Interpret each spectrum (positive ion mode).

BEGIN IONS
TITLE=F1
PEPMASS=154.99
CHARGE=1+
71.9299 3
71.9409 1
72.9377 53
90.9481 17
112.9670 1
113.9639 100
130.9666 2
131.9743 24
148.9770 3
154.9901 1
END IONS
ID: Likely inorganic or metal-containing ion. Estimated probability 0.80. tR 4.1 min.

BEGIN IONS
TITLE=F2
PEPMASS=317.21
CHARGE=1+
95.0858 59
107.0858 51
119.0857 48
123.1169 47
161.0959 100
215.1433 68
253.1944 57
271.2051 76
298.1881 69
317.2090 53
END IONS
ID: Low-mass fragments fit 119.0857 C9H11+, 107.0858 C8H11+, 95.0858 C7H11+. No confident formula. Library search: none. tR 3.8 min.

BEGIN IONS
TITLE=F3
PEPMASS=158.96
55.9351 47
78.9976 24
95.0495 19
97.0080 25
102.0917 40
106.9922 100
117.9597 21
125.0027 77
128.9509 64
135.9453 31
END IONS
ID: Likely calcium adduct ion: CaC4H2NO2Na+. Estimated probability 0.69. tR 3.9 min.

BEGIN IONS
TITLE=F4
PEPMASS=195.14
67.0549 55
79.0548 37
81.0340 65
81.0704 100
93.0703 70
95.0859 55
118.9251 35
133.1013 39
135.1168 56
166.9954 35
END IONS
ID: Low-mass fragments fit 95.0859 C7H11+, 93.0703 C7H9+, 81.0704 C6H9+, 81.0340 C5H5O+, 79.0548 C6H7+, 67.0549 C5H7+. No confident formula. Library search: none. tR 3.8 min.

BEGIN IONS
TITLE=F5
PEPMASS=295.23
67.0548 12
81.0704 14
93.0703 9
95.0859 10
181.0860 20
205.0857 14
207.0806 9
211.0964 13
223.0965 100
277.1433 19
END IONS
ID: Low-mass fragments fit 95.0859 C7H11+, 93.0703 C7H9+, 81.0704 C6H9+, 67.0548 C5H7+. No confident formula. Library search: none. tR 4.3 min.

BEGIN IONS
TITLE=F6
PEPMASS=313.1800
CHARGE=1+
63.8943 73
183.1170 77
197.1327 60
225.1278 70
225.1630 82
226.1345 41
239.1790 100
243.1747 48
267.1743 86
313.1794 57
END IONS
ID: No confident formula. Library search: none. tR 3.9 min.

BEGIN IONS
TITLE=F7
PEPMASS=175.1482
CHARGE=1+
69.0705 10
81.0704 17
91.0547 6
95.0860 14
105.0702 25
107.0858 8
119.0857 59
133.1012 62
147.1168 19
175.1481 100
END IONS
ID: Low-mass fragments fit 119.0857 C9H11+, 107.0858 C8H11+, 105.0702 C8H9+, 95.0860 C7H11+, 91.0547 C7H7+, 81.0704 C6H9+, 69.0705 C5H9+. No confident formula. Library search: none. tR 3.8 min.

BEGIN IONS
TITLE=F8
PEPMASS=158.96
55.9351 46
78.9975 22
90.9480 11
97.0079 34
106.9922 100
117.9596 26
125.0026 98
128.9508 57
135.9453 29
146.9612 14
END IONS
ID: Likely calcium adduct ion: CaC4H2NO2Na+. Estimated probability 0.69. tR 4.1 min.

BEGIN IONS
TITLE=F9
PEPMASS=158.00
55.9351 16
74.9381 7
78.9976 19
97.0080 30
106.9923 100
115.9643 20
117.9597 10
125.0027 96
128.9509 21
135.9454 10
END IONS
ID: Likely inorganic or metal-containing ion. A better scan would help confirm this. Estimated probability 0.78. tR 4.2 min.

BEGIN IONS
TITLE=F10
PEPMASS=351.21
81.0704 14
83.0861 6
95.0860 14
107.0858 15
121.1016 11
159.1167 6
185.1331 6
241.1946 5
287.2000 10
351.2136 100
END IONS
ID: Low-mass fragments fit 159.1167 C12H15+, 107.0858 C8H11+, 95.0860 C7H11+, 83.0861 C6H11+, 81.0704 C6H9+. No confident formula. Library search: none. tR 3.8 min.

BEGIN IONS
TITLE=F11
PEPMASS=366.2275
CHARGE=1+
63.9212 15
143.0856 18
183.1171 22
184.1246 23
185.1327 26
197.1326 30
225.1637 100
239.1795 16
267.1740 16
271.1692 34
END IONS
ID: Low-mass fragments fit 143.0856 C11H11+. No confident formula. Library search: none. tR 3.9 min.

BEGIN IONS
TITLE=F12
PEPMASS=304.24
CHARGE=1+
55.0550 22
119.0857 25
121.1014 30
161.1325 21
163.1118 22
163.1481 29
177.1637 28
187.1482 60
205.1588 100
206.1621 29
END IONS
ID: Low-mass fragments fit 163.1481 C12H19+, 161.1325 C12H17+, 119.0857 C9H11+, 55.0550 C4H7+. No confident formula. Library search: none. tR 4.3 min.

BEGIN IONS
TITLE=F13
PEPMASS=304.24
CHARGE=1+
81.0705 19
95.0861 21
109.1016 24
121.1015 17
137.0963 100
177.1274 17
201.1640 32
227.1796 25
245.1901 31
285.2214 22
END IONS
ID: Low-mass fragments fit 137.0963 C9H13O+, 109.1016 C8H13+, 95.0861 C7H11+, 81.0705 C6H9+. No confident formula. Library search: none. tR 4.0 min.

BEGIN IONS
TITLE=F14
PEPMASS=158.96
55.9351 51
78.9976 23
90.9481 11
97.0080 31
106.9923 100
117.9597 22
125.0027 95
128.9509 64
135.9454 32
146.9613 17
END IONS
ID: Likely inorganic or metal-containing ion. Estimated probability 0.80. tR 3.8 min.

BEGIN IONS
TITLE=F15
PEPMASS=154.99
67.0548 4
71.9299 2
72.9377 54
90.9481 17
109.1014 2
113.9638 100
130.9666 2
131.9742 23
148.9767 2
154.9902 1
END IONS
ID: Likely inorganic or metal-containing ion. Estimated probability 0.80. tR 4.1 min.

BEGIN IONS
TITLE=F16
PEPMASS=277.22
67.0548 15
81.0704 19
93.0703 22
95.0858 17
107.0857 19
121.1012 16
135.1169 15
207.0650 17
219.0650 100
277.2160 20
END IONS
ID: Low-mass fragments fit 67.0548 C5H7+. No confident formula. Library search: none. tR 4.2 min.

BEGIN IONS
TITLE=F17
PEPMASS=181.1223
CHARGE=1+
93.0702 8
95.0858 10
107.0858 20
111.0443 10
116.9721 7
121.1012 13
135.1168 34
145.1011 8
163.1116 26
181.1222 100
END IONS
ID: Low-mass fragments fit 111.0443 C6H7O2+, 107.0858 C8H11+, 95.0858 C7H11+, 93.0702 C7H9+. No confident formula. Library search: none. tR 3.9 min.

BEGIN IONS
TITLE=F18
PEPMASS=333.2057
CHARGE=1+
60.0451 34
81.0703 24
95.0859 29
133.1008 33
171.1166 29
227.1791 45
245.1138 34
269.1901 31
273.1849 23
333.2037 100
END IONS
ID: Low-mass fragments fit 171.1166 C13H15+, 95.0859 C7H11+, 81.0703 C6H9+, 60.0451 C2H6NO+. No confident formula. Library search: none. tR 3.8 min.

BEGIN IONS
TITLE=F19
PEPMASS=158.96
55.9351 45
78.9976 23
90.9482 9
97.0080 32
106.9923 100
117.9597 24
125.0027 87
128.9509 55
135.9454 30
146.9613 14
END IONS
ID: Likely calcium adduct ion: CaC4H2NO2Na+. Estimated probability 0.69. tR 4.2 min.

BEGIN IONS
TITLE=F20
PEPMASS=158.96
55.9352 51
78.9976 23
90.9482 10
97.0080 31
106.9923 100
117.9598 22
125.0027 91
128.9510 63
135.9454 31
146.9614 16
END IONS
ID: Likely calcium adduct ion: CaC4H2NO2Na+. Estimated probability 0.69. tR 4.0 min.

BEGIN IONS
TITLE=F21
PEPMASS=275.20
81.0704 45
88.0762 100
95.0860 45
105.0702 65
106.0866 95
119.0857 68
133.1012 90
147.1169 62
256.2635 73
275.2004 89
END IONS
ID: Low-mass fragments fit 119.0857 C9H11+, 105.0702 C8H9+, 95.0860 C7H11+, 81.0704 C6H9+. No confident formula. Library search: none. tR 4.3 min.

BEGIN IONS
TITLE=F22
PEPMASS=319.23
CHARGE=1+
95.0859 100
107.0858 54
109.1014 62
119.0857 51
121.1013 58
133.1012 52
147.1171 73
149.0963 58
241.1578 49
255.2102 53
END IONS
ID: Low-mass fragments fit 119.0857 C9H11+, 109.1014 C8H13+, 107.0858 C8H11+, 95.0859 C7H11+. No confident formula. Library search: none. tR 4.2 min.

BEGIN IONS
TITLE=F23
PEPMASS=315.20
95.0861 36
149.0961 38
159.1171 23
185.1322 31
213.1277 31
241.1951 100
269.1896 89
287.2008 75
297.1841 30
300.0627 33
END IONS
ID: Low-mass fragments fit 95.0861 C7H11+. No confident formula. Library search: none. tR 4.3 min.

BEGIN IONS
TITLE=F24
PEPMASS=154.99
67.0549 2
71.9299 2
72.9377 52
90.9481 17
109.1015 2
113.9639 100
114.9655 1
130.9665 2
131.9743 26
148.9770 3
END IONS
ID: Likely inorganic or metal-containing ion. Estimated probability 0.80. tR 4.0 min.

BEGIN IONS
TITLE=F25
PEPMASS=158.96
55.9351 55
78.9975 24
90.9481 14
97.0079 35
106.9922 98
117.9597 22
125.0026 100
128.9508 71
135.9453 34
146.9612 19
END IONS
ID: Likely inorganic or metal-containing ion. Estimated probability 0.80. tR 3.8 min.

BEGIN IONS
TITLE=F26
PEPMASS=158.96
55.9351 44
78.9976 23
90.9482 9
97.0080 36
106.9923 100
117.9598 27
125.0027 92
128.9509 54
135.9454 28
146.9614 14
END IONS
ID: Likely calcium adduct ion: CaC4H2NO2Na+. Estimated probability 0.69. tR 4.3 min.

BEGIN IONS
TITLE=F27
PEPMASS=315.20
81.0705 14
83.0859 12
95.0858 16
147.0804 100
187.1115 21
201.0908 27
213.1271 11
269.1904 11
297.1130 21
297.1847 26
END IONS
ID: Low-mass fragments fit 95.0858 C7H11+, 83.0859 C6H11+, 81.0705 C6H9+. No confident formula. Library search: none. tR 4.1 min.

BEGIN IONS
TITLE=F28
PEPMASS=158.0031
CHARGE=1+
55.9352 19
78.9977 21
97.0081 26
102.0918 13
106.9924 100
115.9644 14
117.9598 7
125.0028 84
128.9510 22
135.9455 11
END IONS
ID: No confident formula. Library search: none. tR 4.0 min.

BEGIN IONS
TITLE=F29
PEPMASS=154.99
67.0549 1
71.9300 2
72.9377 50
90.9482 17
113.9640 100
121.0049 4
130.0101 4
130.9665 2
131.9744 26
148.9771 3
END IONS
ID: Likely inorganic or metal-containing ion. Estimated probability 0.80. tR 4.2 min.

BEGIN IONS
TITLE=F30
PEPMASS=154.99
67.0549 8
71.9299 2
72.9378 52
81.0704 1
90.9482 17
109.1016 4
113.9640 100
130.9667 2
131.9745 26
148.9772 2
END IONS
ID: Likely inorganic or metal-containing ion. Estimated probability 0.80. tR 3.9 min.

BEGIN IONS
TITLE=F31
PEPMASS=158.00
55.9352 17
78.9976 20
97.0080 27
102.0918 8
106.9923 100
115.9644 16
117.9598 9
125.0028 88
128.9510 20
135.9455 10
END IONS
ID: Likely inorganic or metal-containing ion. A better scan would help confirm this. Estimated probability 0.78. tR 4.0 min.

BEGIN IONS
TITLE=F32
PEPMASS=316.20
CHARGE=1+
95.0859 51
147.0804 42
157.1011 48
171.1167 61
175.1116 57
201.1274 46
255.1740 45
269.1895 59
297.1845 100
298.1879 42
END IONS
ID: Composition C20H27O3+; not identified further. The selected precursor is its M+1 isotope peak. Estimated probability 0.97. tR 3.8 min.

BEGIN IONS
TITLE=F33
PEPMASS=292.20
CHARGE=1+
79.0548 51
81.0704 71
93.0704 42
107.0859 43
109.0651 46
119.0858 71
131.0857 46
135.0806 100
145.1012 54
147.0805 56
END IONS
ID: Ion formula probably C18H27O3+. The selected precursor is its M+1 isotope peak. Estimated probability 0.83. tR 4.0 min.

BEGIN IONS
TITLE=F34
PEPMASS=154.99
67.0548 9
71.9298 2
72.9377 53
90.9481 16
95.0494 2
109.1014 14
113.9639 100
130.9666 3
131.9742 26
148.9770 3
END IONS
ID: Likely inorganic or metal-containing ion. Estimated probability 0.80. tR 3.9 min.

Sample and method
Source: Euphorbiaceae
Instrument: Q-Exactive Plus
Preparation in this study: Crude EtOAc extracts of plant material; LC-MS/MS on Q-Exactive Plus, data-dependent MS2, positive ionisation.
This injection: material: plant crude extract; method: Q-Exactive Plus, ddMS2, positive mode; setting: New Caledonia; extract: ethyl acetate
Dataset: New Caledonian Euphorbiaceae part2
